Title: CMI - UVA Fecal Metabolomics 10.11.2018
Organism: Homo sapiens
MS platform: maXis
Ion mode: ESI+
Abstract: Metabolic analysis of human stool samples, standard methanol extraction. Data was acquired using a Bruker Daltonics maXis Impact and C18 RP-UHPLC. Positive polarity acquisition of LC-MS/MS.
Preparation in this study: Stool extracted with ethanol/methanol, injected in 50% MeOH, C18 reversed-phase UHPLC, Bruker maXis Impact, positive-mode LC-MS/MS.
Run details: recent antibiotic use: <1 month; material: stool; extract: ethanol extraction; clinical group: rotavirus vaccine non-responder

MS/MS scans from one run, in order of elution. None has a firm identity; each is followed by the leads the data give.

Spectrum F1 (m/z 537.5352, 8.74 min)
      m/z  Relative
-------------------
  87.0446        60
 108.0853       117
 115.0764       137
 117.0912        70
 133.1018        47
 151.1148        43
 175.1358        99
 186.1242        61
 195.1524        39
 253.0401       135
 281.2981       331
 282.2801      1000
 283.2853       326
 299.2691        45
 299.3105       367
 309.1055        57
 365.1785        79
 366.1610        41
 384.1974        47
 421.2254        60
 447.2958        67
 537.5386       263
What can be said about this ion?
C34H69N2O2+; most likely C34H68N2O2 as [M+H]+. No structure assigned. A better scan would help confirm this. Confidence 0.75.
Possible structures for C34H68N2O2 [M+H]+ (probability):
  N-[2-(hexadecanoylamino)ethyl]hexadecanamide, CCCCCCCCCCCCCCCC(=O)NCCNC(=O)CCCCCCCCCCCCCCC: 22%
  2-hexyl-N-[2-(2-hexyldecanoylamino)ethyl]decanamide, CCCCCCCCC(CCCCCC)C(=O)NCCNC(=O)C(CCCCCC)CCCCCCCC: 5%
  other: 73%

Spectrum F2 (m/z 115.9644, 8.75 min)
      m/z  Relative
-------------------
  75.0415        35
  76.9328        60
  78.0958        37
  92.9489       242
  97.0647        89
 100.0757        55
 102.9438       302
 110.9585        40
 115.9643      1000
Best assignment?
Reads as inorganic or metal-containing ion. A better scan would help confirm this. Confidence 0.78.

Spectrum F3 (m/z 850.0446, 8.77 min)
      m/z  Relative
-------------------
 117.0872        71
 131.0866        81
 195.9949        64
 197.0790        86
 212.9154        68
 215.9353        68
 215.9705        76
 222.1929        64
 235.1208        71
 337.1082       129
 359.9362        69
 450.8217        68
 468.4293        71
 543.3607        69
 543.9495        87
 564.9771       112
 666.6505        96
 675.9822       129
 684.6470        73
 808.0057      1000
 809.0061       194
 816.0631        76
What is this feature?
By mass alone: 131.0866 C10H11+.

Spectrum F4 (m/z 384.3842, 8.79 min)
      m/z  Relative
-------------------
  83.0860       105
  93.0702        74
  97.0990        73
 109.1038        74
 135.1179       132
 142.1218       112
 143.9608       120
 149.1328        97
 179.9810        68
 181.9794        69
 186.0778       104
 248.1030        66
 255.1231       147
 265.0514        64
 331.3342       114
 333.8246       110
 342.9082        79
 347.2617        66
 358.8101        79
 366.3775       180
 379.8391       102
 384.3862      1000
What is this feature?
Tentative composition C24H50NO2+.

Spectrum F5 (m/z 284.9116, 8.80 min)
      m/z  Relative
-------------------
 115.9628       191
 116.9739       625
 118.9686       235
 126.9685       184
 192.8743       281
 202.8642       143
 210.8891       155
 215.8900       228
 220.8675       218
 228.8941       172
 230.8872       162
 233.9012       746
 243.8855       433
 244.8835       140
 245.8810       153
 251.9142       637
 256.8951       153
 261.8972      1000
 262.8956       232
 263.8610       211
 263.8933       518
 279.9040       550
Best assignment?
Reads as inorganic or metal-containing ion. Confidence 0.80.

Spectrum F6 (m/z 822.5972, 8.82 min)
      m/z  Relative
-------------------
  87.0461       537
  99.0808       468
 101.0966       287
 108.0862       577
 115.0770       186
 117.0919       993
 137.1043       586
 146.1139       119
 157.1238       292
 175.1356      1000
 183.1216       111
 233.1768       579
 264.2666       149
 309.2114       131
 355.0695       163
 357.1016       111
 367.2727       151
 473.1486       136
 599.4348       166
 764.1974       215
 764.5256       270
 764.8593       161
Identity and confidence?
By mass alone: 115.0770 C6H11O2+.

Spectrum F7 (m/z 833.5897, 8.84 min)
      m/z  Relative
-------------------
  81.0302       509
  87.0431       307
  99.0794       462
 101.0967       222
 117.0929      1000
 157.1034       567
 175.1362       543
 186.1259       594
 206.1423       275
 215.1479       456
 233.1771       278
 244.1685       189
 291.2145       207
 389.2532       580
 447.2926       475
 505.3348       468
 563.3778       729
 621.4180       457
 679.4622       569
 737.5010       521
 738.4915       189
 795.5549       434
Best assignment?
By mass alone: 117.0929 C6H13O2+, 87.0431 C4H7O2+.

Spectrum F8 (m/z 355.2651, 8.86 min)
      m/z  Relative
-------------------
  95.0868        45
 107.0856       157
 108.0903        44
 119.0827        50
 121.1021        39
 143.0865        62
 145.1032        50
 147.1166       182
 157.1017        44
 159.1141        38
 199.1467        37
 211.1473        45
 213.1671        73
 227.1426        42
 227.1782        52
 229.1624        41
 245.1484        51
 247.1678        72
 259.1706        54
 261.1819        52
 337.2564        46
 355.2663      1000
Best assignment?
Precursor loses H2O to 337.2564. Peaks explained: 337.2564 C24H33O+, 259.1706 C17H23O2+, 147.1166 C11H15+, 145.1032 C11H13+, 143.0865 C11H11+, 107.0856 C8H11+. Tentative composition C24H35O2+. May be an in-source fragment. Confidence 0.88.

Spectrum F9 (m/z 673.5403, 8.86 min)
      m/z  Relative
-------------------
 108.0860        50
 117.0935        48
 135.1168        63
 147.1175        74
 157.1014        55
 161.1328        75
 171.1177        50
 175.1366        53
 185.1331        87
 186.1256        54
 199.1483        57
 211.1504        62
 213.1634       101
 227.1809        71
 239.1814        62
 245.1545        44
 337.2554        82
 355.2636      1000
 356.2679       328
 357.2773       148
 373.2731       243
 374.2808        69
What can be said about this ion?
Fragment formulas: 373.2731 C24H37O3+, 355.2636 C24H35O2+. [M+H]+ of C42H72O6; probably CCCCCCCCC=CCCCCCCCC(=O)OC1CCC2(C)C(C1)CC(O)C1C2CC(O)C2(C)C(C(C)CCC(=O)O)CCC12 or a near isomer. Confidence 0.88.
Possible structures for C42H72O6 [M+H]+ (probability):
  CCCCCCCCC=CCCCCCCCC(=O)OC1CCC2(C)C(C1)CC(O)C1C2CC(O)C2(C)C(C(C)CCC(=O)O)CCC12: 11%
  other: 89%

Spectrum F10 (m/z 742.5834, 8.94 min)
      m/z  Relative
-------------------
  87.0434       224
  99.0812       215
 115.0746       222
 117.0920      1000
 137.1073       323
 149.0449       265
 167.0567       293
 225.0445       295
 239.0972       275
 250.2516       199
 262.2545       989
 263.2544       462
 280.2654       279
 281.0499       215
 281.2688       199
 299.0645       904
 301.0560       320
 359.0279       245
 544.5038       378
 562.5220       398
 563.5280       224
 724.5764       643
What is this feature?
Precursor loses H2O to 724.5764, C6H12O6 to 562.5220. By mass alone: 87.0434 C4H7O2+.

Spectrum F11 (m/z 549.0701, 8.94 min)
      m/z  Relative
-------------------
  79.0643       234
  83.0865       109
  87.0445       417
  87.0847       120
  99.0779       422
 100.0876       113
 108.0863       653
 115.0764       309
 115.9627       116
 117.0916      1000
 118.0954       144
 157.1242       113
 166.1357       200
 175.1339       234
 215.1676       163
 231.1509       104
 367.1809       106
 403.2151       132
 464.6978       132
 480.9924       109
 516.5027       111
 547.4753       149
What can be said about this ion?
By mass alone: 157.1242 C9H17O2+, 87.0445 C4H7O2+, 83.0865 C6H11+.

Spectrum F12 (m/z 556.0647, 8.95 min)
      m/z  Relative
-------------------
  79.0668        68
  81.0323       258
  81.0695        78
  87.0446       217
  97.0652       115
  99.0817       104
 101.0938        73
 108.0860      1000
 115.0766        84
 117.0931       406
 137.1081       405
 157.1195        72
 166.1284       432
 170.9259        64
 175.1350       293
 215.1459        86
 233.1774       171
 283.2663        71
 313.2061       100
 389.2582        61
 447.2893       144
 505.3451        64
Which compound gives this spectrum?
Tentative composition C22H18Cl2F6N3O3+. A better scan would help confirm this. Confidence 0.72.
Possible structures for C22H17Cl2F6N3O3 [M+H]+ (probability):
  Fluralaner, Cc1cc(C2=NOC(c3cc(Cl)cc(Cl)c3)(C(F)(F)F)C2)ccc1C(=O)NCC(O)=NCC(F)(F)F: 16%
  other: 84%

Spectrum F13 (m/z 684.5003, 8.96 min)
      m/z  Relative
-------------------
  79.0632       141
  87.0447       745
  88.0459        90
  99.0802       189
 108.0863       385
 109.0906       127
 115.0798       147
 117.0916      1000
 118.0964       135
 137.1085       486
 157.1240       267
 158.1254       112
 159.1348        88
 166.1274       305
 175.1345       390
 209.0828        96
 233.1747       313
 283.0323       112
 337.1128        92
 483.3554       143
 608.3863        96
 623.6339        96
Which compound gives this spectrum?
By mass alone: 137.1085 C8H13N2+, 87.0447 C4H7O2+.

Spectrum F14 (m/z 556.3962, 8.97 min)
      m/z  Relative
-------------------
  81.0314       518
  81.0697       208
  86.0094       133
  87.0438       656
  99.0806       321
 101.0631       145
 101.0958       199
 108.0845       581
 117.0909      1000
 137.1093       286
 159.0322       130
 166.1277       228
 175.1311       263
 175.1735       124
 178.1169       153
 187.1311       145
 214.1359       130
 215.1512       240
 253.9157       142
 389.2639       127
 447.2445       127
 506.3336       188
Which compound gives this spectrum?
By mass alone: 137.1093 C8H13N2+, 87.0438 C4H7O2+.

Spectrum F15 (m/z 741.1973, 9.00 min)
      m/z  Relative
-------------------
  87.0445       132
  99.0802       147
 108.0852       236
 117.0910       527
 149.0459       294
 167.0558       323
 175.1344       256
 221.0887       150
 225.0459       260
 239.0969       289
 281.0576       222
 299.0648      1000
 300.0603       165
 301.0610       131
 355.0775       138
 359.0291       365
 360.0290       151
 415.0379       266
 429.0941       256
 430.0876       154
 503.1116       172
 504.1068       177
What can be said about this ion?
Reads as siloxane background ion. Confidence 0.95.

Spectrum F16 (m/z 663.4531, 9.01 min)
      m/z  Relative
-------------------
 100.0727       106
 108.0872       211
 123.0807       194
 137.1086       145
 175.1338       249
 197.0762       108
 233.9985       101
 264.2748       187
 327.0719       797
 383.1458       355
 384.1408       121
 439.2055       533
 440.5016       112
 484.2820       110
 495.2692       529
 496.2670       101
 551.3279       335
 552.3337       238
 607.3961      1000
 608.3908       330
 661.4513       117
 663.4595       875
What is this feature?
Precursor loses C4H8 to 607.3961. C42H64O4P+; most likely C42H63O4P as [M+H]+. No structure assigned. Likely class: Organic phosphoric acids and derivatives. Confidence 0.83.
Possible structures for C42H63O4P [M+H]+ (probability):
  Tris(2,4-di-tert-butylphenyl)phosphate, CC(C)(C)c1ccc(OP(=O)(Oc2ccc(C(C)(C)C)cc2C(C)(C)C)Oc2ccc(C(C)(C)C)cc2C(C)(C)C)c(C(C)(C)C)c1: 22%
  CC(C)(C)c1cc(OP(=O)(Oc2ccc(C(C)(C)C)cc2C(C)(C)C)Oc2ccc(C(C)(C)C)cc2C(C)(C)C)cc(C(C)(C)C)c1: 3%
  other: 75%

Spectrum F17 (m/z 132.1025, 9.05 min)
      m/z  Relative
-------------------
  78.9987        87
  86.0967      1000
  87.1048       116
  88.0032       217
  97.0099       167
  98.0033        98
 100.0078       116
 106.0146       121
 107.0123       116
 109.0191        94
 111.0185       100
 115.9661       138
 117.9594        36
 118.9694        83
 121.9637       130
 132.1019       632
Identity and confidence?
Precursor loses CH2O2 to 86.0967. C6H14NO2+; most likely C6H13NO2 as [M+H]+. No structure assigned. Likely class: Carboxylic acids and derivatives. A better scan would help confirm this. Confidence 0.93.
Possible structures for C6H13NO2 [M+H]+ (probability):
  Leucine, CC(C)CC(N)C(=O)O: 47%
  Isoleucine, CCC(C)C(N)C(=O)O: 6%
  other: 47%

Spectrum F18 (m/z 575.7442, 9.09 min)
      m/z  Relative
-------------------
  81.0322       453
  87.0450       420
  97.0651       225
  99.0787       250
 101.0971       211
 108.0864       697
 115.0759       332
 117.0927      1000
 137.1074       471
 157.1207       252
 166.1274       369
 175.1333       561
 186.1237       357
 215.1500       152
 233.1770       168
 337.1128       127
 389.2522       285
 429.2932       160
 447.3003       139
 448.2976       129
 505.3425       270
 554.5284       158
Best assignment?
By mass alone: 117.0927 C6H13O2+, 87.0450 C4H7O2+.

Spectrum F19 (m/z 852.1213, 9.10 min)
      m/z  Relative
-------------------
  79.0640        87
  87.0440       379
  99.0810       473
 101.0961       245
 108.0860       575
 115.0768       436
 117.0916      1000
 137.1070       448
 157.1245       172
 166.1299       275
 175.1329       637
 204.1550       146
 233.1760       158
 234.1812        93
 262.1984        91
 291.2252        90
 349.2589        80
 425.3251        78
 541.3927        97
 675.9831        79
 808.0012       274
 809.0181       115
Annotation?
By mass alone: 157.1245 C9H17O2+, 87.0440 C4H7O2+.

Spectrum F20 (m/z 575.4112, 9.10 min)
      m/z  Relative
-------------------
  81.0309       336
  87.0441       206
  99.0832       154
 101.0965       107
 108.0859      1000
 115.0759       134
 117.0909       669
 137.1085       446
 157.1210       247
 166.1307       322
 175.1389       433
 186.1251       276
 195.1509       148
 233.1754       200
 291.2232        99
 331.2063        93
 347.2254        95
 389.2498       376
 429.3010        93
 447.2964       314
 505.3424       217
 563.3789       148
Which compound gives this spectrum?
By mass alone: 137.1085 C8H13N2+, 87.0441 C4H7O2+.

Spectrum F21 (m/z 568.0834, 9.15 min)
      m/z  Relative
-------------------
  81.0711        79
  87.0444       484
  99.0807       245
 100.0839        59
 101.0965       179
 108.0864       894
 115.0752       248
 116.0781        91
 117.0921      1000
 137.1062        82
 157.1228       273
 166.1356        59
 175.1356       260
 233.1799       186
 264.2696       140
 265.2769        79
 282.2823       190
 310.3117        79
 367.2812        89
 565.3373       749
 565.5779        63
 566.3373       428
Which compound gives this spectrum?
By mass alone: 87.0444 C4H7O2+, 81.0711 C6H9+.

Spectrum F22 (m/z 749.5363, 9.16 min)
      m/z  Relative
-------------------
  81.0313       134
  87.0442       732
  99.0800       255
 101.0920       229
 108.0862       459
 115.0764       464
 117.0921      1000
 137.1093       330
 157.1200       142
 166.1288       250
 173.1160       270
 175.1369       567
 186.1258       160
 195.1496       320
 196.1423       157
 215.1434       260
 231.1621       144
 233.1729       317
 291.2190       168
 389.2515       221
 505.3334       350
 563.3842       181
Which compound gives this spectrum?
By mass alone: 137.1093 C8H13N2+, 87.0442 C4H7O2+.
